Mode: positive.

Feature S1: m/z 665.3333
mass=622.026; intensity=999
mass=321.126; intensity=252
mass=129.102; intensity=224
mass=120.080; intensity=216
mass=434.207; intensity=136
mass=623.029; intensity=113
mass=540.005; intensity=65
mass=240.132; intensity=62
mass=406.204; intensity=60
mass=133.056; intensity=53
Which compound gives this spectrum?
Fragments with one fitting formula: 120.080 C8H10N+. Elutes at 338 s.

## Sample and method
Sample origin: Homo sapiens
MS platform: maXis
Run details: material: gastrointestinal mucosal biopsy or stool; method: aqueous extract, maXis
Dataset: Human dataset
